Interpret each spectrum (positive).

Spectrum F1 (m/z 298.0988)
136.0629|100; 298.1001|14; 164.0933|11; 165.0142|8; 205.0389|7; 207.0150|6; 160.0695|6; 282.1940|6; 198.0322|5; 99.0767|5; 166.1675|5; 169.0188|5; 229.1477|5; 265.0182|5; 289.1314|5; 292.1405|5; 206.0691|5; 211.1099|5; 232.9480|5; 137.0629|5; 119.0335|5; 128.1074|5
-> Tentatively 5'-methylthioadenosine, CSCC1OC(n2cnc3c(N)ncnc32)C(O)C1O or a related isomer (C11H15N5O3S, [M+H]+). (p = 0.56). RT 2.0 min.
Assigned peaks: 298.1001 C11H16N5O3S+ (precursor); 205.0389 C5H9N4O3S+; 198.0322 C7H8N3O2S+; 169.0188 C5H5N4OS+; 164.0933 C7H10N5+; 137.0629 C5H13O2S+; 128.1074 C7H14NO+; 119.0335 C5H3N4+
Chance of each structure for C11H15N5O3S [M+H]+: 5'-methylthioadenosine, CSCC1OC(n2cnc3c(N)ncnc32)C(O)C1O (0.07); CSC1C(O)C(CO)OC1n1cnc2c(N)ncnc21 (0.04); something else (0.89)

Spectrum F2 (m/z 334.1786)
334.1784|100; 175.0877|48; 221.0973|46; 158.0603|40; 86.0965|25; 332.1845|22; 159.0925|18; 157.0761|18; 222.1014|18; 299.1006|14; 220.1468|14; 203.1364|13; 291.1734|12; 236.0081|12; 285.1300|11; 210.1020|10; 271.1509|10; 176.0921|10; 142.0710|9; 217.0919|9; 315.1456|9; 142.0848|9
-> Tentative composition C17H24N3O4+. This scan alone may not settle the call. (p = 0.73). RT 1.9 min.
Assigned peaks: 334.1784 C17H24N3O4+ (precursor); 221.0973 C16H13O+; 175.0877 C10H11N2O+; 159.0925 C10H11N2+; 158.0603 C10H8NO+; 157.0761 C10H9N2+; 142.0848 C7H12NO2+; 86.0965 C5H12N+

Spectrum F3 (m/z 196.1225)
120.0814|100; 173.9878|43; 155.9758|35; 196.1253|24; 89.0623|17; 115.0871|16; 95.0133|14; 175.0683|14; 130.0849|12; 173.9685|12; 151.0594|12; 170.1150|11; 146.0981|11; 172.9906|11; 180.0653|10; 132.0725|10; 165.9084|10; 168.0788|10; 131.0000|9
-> No formula scored well. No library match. RT 2.0 min.

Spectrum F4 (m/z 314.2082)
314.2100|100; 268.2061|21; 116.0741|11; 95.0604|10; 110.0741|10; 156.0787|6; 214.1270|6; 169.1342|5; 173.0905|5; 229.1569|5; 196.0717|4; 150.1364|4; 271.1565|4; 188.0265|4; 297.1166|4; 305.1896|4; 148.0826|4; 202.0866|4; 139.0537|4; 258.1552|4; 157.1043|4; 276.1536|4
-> Tentative composition C15H28N3O4+. This scan alone may not settle the call. RT 1.9 min.

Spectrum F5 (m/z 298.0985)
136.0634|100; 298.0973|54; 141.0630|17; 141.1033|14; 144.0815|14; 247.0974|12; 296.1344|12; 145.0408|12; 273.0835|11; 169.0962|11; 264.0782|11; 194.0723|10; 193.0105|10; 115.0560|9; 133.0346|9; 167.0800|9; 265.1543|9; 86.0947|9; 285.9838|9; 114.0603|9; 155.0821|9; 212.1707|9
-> C11H16N5O3S+; most likely C11H15N5O3S as [M+H]+. No structure assigned. This scan alone may not settle the call. (p = 0.76). RT 2.0 min.
Assigned peaks: 298.0973 C11H16N5O3S+ (precursor); 169.0962 C8H13N2O2+; 155.0821 C7H11N2O2+; 145.0408 C8H5N2O+; 141.1033 C7H13N2O+; 115.0560 C6H11S+; 86.0947 C5H12N+
Chance of each structure for C11H15N5O3S [M+H]+: 5'-methylthioadenosine, CSCC1OC(n2cnc3c(N)ncnc32)C(O)C1O (0.41); CSC1C(O)C(CO)OC1n1cnc2c(N)ncnc21 (0.08); CC1(n2cnc3c(N)ncnc32)OC(CO)C(O)C1S (0.03); something else (0.48)

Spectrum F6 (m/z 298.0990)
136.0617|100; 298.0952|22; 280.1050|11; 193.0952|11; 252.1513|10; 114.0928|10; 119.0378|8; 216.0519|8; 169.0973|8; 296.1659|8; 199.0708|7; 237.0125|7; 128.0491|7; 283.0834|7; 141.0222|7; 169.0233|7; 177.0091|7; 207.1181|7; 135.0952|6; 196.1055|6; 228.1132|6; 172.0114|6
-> [M+H]+ of C11H15N5O3S; best candidate, uncertain: 5'-methylthioadenosine, CSCC1OC(n2cnc3c(N)ncnc32)C(O)C1O. This scan alone may not settle the call. (p = 0.65). RT 1.9 min.
Assigned peaks: 298.0952 C11H16N5O3S+ (precursor); 216.0519 C9H6N5O2+; 169.0973 C8H13N2O2+; 141.0222 C4H5N4S+; 136.0617 C5H6N5+; 128.0491 C9H6N+; 114.0928 C6H12NO+
Chance of each structure for C11H15N5O3S [M+H]+: 5'-methylthioadenosine, CSCC1OC(n2cnc3c(N)ncnc32)C(O)C1O (0.65); something else (0.35)

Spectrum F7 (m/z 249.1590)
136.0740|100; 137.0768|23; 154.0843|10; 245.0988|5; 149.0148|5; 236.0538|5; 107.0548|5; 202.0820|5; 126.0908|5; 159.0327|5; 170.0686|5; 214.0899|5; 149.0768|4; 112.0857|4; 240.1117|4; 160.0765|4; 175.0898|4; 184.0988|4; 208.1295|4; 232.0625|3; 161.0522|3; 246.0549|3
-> Tentative composition C14H21N2O2+. Another ion of the same compound would help confirm this. (p = 0.77). RT 1.9 min.
Assigned peaks: 136.0740 C8H10NO+; 126.0908 C7H12NO+

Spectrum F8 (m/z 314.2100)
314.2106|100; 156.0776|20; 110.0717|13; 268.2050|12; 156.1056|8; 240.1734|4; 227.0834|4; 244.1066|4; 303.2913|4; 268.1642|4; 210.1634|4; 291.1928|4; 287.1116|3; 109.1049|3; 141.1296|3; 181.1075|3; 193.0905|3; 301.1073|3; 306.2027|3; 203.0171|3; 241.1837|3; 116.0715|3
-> Tentative composition C15H28N3O4+. This scan alone may not settle the call. RT 2.0 min.

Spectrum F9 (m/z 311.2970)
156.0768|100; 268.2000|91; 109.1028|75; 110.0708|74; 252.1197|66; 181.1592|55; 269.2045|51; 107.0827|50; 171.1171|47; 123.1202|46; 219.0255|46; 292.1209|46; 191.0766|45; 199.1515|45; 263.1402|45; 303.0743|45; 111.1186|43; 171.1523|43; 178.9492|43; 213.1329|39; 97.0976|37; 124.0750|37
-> Tentative composition C20H39O2+. This scan alone may not settle the call. Some main peaks are unassigned, so the spectrum may be mixed. RT 2.0 min.

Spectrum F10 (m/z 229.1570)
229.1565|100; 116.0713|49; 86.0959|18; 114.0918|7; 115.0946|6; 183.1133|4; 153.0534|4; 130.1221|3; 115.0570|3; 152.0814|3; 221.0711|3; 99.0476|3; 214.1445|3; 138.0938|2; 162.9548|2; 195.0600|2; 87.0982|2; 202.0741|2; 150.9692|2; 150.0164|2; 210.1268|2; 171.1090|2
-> C11H21N2O3+; most likely C11H20N2O3 as [M+H]+. No structure assigned. Likely class: Carboxylic acids and derivatives. This scan alone may not settle the call. (p = 0.90). RT 1.9 min.
Assigned peaks: 229.1565 C11H21N2O3+ (precursor); 183.1133 C9H15N2O2+; 130.1221 C7H16NO+; 116.0713 C5H10NO2+; 114.0918 C6H12NO+; 86.0959 C5H12N+
Chance of each structure for C11H20N2O3 [M+H]+: H-Ile-Pro-OH, CCC(C)C(N)C(=O)N1CCCC1C(=O)O (0.26); Leucylproline, CC(C)CC(N)C(=O)N1CCCC1C(=O)O (0.15); something else (0.59)

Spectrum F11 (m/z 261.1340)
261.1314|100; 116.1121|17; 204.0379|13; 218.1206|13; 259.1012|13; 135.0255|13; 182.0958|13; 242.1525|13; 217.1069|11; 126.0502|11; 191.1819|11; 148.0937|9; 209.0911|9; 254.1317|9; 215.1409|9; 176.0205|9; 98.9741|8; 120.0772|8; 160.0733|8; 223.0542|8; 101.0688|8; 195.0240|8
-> No formula scored well. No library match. RT 1.9 min.

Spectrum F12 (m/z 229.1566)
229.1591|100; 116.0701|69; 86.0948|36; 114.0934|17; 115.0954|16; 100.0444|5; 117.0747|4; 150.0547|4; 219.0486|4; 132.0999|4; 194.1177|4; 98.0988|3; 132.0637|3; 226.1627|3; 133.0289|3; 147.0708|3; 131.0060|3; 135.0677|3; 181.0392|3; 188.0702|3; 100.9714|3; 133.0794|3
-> Small ions: 116.0701 C5H10NO2+. Candidate ion formulas, none certain: C11H21N2O3+ (41% of fragment height). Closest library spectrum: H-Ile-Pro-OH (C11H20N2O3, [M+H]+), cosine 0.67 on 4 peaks; too weak to name it. RT 1.9 min.

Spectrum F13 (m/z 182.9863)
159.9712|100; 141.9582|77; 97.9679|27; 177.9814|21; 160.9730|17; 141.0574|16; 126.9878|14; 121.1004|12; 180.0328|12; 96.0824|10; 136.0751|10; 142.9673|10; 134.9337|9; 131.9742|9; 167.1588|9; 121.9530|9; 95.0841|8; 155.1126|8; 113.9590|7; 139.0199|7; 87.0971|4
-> Likely inorganic or metal-containing ion. (p = 0.80). RT 2.1 min.

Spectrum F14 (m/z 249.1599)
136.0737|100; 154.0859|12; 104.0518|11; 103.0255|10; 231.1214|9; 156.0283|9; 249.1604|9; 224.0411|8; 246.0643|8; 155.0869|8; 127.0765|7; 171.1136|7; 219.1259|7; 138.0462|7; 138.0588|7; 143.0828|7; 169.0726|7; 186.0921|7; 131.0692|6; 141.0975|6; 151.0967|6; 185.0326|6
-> Tentative composition C14H21N2O2+. Another ion of the same compound would help confirm this. Some main peaks are unassigned, so the spectrum may be mixed. RT 1.9 min.

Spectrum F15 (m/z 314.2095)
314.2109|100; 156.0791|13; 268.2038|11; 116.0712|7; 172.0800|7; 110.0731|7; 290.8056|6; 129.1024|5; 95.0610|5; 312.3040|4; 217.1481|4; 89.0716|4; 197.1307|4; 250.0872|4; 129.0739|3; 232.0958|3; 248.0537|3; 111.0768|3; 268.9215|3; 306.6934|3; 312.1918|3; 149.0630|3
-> Mass differences fit CH2O2 to 268.2038. Small ions: 116.0712 C5H10NO2+, 95.0610 C5H7N2+, 89.0716 C3H9N2O+. No formula scored well. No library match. RT 2.0 min.

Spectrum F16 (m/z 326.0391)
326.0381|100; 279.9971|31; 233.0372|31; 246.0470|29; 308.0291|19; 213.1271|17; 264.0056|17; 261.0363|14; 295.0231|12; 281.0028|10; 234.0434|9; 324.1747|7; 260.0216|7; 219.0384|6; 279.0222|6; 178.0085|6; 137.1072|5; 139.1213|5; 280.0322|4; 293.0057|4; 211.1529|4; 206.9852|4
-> Tentative composition C11H12N5O3S2+. This scan alone may not settle the call. RT 2.1 min.

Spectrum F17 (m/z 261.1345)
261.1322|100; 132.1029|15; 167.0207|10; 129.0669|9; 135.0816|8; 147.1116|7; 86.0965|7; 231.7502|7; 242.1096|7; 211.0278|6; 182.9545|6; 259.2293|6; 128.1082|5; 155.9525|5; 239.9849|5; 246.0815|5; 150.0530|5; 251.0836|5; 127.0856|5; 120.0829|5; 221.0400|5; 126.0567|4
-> Small ions: 147.1116 C6H15N2O2+, 128.1082 C7H14NO+, 86.0965 C5H12N+. Often a marker: 86.0965 (leucine or isoleucine immonium); isomers are possible. No formula scored well. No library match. RT 2.0 min.

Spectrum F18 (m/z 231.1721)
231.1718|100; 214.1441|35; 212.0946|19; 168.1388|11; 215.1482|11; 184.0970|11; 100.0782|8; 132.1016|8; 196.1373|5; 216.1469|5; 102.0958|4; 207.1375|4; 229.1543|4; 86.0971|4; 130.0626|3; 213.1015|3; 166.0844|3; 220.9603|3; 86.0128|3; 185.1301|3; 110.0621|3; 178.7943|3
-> Composition C11H23N2O3+; not identified further. This scan alone may not settle the call. RT 2.1 min.

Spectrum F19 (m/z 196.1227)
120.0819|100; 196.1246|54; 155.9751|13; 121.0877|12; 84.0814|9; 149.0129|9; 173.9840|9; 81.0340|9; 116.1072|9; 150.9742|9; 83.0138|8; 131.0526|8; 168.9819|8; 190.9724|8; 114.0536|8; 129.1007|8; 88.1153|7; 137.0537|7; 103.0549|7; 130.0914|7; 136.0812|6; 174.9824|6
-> No formula scored well. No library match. RT 2.0 min.

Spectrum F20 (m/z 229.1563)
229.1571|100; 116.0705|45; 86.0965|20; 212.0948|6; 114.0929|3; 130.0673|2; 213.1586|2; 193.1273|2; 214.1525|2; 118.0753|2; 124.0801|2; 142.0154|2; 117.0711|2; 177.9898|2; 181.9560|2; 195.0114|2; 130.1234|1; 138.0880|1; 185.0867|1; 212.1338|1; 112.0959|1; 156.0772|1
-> C11H21N2O3+; most likely C11H20N2O3 as [M+H]+. No structure assigned. Likely class: Carboxylic acids and derivatives. (p = 0.89). RT 2.0 min.
Assigned peaks: 229.1571 C11H21N2O3+ (precursor); 116.0705 C5H10NO2+; 114.0929 C6H12NO+; 86.0965 C5H12N+
Chance of each structure for C11H20N2O3 [M+H]+: H-Ile-Pro-OH, CCC(C)C(N)C(=O)N1CCCC1C(=O)O (0.10); Leucylproline, CC(C)CC(N)C(=O)N1CCCC1C(=O)O (0.07); something else (0.83)

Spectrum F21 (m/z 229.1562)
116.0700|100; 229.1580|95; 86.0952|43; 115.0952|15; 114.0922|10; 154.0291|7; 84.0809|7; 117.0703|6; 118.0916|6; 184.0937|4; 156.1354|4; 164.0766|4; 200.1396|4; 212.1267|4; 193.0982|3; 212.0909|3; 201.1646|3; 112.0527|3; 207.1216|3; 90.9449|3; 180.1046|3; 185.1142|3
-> Candidate ion formulas, none certain: C11H21N2O3+ (54% of fragment height). Top candidate: [M+H]+ of C11H20N2O3. If C11H21N2O3+: main product ions: 117.0703 C9H9+, 116.0700 C5H10NO2+, 114.0922 C6H12NO+, 86.0952 C5H12N+, 84.0809 C5H10N+. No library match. RT 1.9 min.

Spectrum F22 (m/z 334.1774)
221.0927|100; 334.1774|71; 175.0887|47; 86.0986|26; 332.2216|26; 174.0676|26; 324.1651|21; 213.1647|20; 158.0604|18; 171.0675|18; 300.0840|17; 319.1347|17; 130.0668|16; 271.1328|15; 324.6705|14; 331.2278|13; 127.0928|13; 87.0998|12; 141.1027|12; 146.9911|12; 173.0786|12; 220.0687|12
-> Tentative composition C17H24N3O4+. This scan alone may not settle the call. RT 1.9 min.

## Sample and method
Organism or sample type: Mus musculus
Instrument: maXis
Preparation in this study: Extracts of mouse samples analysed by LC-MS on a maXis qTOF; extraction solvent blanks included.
Model: MUP-uPA
Title: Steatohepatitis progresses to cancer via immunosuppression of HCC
